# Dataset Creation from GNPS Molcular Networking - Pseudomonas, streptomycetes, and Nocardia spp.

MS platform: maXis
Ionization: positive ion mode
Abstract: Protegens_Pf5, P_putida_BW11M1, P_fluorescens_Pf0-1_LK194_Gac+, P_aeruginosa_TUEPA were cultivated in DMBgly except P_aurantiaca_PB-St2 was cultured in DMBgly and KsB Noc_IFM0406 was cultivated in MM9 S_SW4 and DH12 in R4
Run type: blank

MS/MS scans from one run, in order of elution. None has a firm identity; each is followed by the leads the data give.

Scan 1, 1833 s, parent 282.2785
strong (>30%): 83.0854 [C6H11+] 69.0701 [C5H9+] 97.1013 [C7H13+] 186.0551 81.0698 [C6H9+] 71.0856 [C5H11+] 95.0855 [C7H11+] 93.0706 [C7H9+]
medium (5-30%): 121.1009 [C9H13+] 97.0654 [C6H9O+] 135.1158 [C10H15+] 67.0546 [C5H7+] 107.0853 [C8H11+] 100.0754 [C5H10NO+] 109.1009 [C8H13+] 247.2439 [C18H31+ (H2O + NH3 lost)] 85.1005 [C6H13+] 200.0707 209.0718 86.0594 [C4H8NO+] 125.1338 [C9H17+] 139.1118 [C9H15O+]
Ion C18H36NO+, likely [M+H]+ of C18H35NO; structure open. Likely class: Fatty Acyls. (p = 0.71)

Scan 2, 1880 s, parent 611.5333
strong (>30%): 351.3012 [C21H39N2O2+] 115.0867 [C5H11N2O+] 369.3117 [C21H41N2O3+] 103.0756 [C5H11O2+] 89.0599 117.0910 [C6H13O2+] 59.0491 [C3H7O+] 81.0314 352.2855 [C21H38NO3+]
medium (5-30%): 333.2905 [C21H37N2O+] 87.0439 [C4H7O2+] 101.0597 [C5H9O2+] 357.3109 [C20H41N2O3+] 73.0282 [C3H5O2+] 115.0748 [C6H11O2+] 352.3047 611.5375 [precursor] 99.0803 [C6H11O+] 387.3217 [C21H43N2O4+] 70.0651 [C4H8N+] 447.2922 389.2508
[M+H]+ of C36H70N2O5; a weak lead is NAOrn 15:0/16:0, CCCCCCCCCCCCCCC(=O)OC(CCCCCCCC)CCCCCCC(=O)NC(CCCN)C(=O)O or something close to it. (p = 0.58)

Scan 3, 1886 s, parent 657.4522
strong (>30%): 657.4557 [precursor] 103.0754 [C5H11O2+] 117.0911 [C6H13O2+] 89.0597
medium (5-30%): 81.0312 [C3H6NaO+] 59.0491 [C3H7O+] 87.0443 [C4H7O2+] 101.0603 [C5H9O2+] 115.0752 [C6H11O2+] 99.0804 [C6H11O+] 389.2517 447.2938 73.0283 [C3H5O2+] 433.2773 175.1343 [C9H19O3+] 505.3361 491.3205 233.1756 [C12H25O4+] 549.3604 87.0808 [C5H11O+] 101.0961 [C6H13O+] 85.0650 [C5H9O+]
Ion formula probably C34H66NaO10+. This spectrum alone may not be enough to confirm it. (p = 0.61).
Ranked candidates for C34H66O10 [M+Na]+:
- CCCCCCCCCCCCCCCCCC(=O)OCCOCCOCCOCCOCCOCCOCCOC(C)=O, p=0.35
- something else, p=0.65

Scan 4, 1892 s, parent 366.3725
strong (>30%): 95.0855 [C7H11+] 69.0697 [C5H9+] 97.1010 [C7H13+] 81.0701 [C6H9+] 83.0860 [C6H11+] 71.0856 [C5H11+] 111.1167 [C8H15+] 89.0601 109.1004 [C8H13+]
medium (5-30%): 121.0997 [C9H13+] 97.0643 [C6H9O+] 149.1318 [C11H17+] 111.0793 [C7H11O+] 107.0840 [C8H11+] 67.0541 [C5H7+] 279.2672 [C19H35O+ (C5H13N lost)] 128.1071 [C7H14NO+] 88.0755 [C4H10NO+] 311.1909 327.2371 237.0992 282.2795 [C18H36NO+ (C6H12 lost)]
A weak lead: FA 24:1 amide, C24H47NO, [M+H]+. (p = 0.58)

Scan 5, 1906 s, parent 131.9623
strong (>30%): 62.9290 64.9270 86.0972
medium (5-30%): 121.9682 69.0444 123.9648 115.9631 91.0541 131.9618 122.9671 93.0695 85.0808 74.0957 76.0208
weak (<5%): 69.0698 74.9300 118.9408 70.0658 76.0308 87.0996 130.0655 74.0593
Reads as inorganic or metal-containing ion. (p = 0.80)

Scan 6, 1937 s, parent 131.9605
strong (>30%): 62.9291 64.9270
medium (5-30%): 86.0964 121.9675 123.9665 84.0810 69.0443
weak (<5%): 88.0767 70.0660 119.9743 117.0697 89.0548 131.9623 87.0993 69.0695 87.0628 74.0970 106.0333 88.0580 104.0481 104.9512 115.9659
Reads as inorganic or metal-containing ion. (p = 0.80)

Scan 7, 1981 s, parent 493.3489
strong (>30%): 493.3503 [precursor] 195.0991 [C9H16NaO3+] 299.2580 [C18H35O3+]
medium (5-30%): 251.1260 300.2637 196.1034
weak (<5%): 252.1289 229.1447 [C12H21O4+] 321.2425 214.8882 243.2316 [C15H31O2+] 97.1016 301.2652 491.3197 207.1033 67.0539 101.0721 83.0853 490.4410 244.2397 81.0690 197.1052
Ion formula probably C27H50NaO6+.

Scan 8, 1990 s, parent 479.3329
strong (>30%): 479.3350 [precursor] 195.0996 285.2431 [C17H33O3+]
medium (5-30%): 251.1243 [C12H20NaO4+] 286.2458 95.0844 229.2150 [C14H29O2+]
weak (<5%): 229.1421 89.0616 307.2267 135.1174 [C10H15+] 439.3200 197.0813 [C10H13O4+] 253.1322 477.3546 225.0637 83.0857 88.0749 436.2994 85.0650 90.0629 287.2527
Ion C26H48NaO6+, likely [M+Na]+ of C26H48O6; structure open. Likely class: Glycerolipids. This scan alone may not settle the call. (p = 0.90)

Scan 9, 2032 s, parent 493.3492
strong (>30%): 493.3506 [precursor] 195.0994 [C9H16NaO3+] 299.2581 [C18H35O3+]
medium (5-30%): 251.1246 [C12H20NaO4+] 196.1031 300.2618
weak (<5%): 321.2384 [C18H34NaO3+] 243.2322 [C15H31O2+] 229.1421 95.0869 89.0602 214.8888 85.1017 83.0857 109.1011 491.3781 301.2664 252.1283 101.0708 81.0689 207.2123 97.1035
Ion formula probably C27H50NaO6+.

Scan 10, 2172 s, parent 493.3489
strong (>30%): 493.3492 [precursor] 195.0993 [C9H16NaO3+] 299.2585 [C18H35O3+]
medium (5-30%): 251.1251 [C12H20NaO4+] 85.1018 [C6H13+] 350.2863 218.1909 300.2612 196.1018 242.1537 71.0857 [C5H11+] 351.2886 366.2812
weak (<5%): 247.2269 [C14H31O3+] 177.1506 [C9H21O3+] 83.0861 [C6H11+] 490.4359 97.1016 [C7H13+] 72.0897 491.2943 334.2507 282.1855
Ion formula probably C27H50NaO6+.

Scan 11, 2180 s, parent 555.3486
strong (>30%): 211.0942 300.2618 [C16H34N3O2+] 299.2589 313.2756 [C19H37O3+] 493.3502 [C25H45N6O4+ (CH2O3 lost)] 193.0836 321.2402 393.2610 214.8880 523.4728 285.2462 216.8856 89.0590 223.1301 552.6419 552.6317 551.6307 212.0939
medium (5-30%): 435.3076 553.6388 509.3487 [C25H45N6O5+ (CH2O2 lost)] 97.0994 [C7H13+]
Ion formula probably C26H47N6O7+. This spectrum alone may not be enough to confirm it. (p = 0.67)

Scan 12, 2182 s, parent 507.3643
strong (>30%): 507.3662 [precursor] 195.0992 [C9H16NaO3+] 406.3467 313.2737 [C19H37O3+]
medium (5-30%): 392.3294 448.3951 407.3495 214.8904 251.1272 420.3651 449.3968
weak (<5%): 196.1013 215.8902 223.1309 216.8851 505.3298 229.1427 434.3836 393.3340 335.2596 505.4569 296.2017
Ion formula probably C28H52NaO6+.

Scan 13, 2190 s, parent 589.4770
strong (>30%): 589.4811 [precursor]
medium (5-30%): 313.2758 [C19H37O3+] 297.2790 [C19H37O2+] 311.2553 277.2144 335.2541 [C19H36NaO3+] 325.2744 300.2638 587.5248 314.2769 338.2050 283.2619 [C18H35O2+] 213.1084 [C9H18NaO4+] 291.2284 [C17H32NaO2+] 507.3693 517.3439
weak (<5%): 245.2277 [C18H29+] 453.3658 413.2575 109.1013 [C8H13+] 108.9755 106.9745 [C3NaO3+]
Ion formula probably C35H66NaO5+.

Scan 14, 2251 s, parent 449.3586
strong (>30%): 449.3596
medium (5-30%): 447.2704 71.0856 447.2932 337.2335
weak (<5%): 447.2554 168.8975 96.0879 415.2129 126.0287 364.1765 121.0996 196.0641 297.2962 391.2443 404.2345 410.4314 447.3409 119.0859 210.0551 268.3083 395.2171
Composition C26H50NaO4+; not identified further. This scan alone may not settle the call.

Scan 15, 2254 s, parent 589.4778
strong (>30%): 589.4788 [precursor]
medium (5-30%): 313.2731 [C19H37O3+] 507.3626 314.2769 311.2602 [C19H35O3+] 333.2416 [C19H34NaO3+] 508.3650 335.2552 277.2141 106.9719 301.2126 [C18H30NaO2+]
weak (<5%): 251.1255 195.0992 [C9H16NaO3+] 95.0842 467.3734 101.0713 422.2511 587.5325 257.2457 [C16H33O2+] 351.2980 109.1017 [C8H13+] 312.2649
Ion formula probably C35H66NaO5+. (p = 0.58)

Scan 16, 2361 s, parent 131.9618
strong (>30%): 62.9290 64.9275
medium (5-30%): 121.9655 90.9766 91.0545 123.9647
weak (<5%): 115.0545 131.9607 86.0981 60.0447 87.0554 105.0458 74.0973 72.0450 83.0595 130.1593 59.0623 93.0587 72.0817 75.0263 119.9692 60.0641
Reads as inorganic or metal-containing ion. (p = 0.80)

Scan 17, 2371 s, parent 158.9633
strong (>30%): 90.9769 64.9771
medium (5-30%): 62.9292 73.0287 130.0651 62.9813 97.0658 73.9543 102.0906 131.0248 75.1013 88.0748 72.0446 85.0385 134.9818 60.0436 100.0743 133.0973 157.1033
Reads as inorganic or metal-containing ion. (p = 0.80)
